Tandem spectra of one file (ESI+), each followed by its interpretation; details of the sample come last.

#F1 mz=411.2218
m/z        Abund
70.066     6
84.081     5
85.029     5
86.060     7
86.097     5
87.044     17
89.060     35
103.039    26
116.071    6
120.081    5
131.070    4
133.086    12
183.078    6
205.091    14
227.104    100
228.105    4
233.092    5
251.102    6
Small ions: 116.071 C5H10NO2+, 103.039 C4H7O3+, 89.060 C4H9O2+, 87.044 C4H7O2+, 86.097 C5H12N+, 86.060 C4H8NO+, 85.029 C4H5O2+, 70.066 C4H8N+. Formula: undetermined. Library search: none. RT 2.6 min.

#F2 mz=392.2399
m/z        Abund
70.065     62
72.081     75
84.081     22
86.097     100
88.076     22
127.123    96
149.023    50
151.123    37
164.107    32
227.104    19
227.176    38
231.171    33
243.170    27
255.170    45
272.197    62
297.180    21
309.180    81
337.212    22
Small ions: 164.107 C10H14NO+, 151.123 C9H15N2+, 127.123 C7H15N2+, 88.076 C4H10NO+, 86.097 C5H12N+, 84.081 C5H10N+, 72.081 C4H10N+, 70.065 C4H8N+. Formula: undetermined. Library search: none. RT 2.6 min.

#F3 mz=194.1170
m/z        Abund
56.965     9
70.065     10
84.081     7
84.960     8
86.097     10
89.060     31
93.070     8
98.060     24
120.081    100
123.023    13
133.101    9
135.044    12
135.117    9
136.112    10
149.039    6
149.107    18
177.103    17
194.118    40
Likely formula C11H15NO2 ([M+H]+, ion C11H16NO2+). RT 2.6 min.
Ranked candidates for C11H15NO2 [M+H]+: Ethyl L-phenylalanate, CCOC(=O)C(N)Cc1ccccc1 0.39; other 0.61
Assigned peaks: 70.065 = C4H8N+; 84.081 = C5H10N+; 86.097 = C5H12N+; 93.070 = C7H9+; 98.060 = C5H8NO+ loss of C6H8O; 120.081 = C8H10N+ loss of C3H6O2; 135.044 = C8H7O2+ loss of C3H9N; 135.117 = C10H15+ loss of CHNO2; 136.112 = C9H14N+ loss of C2H2O2; 194.118 = C11H16NO2+ (precursor)

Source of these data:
Species: Homo sapiens
Mass spectrometer: Q Exactive
Study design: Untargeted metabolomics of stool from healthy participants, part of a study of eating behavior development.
Material: stool
Extract: ethanol-water (9:1)
Clinical group: healthy
Method: C18 RP-UHPLC, Q Exactive, positive mode
Data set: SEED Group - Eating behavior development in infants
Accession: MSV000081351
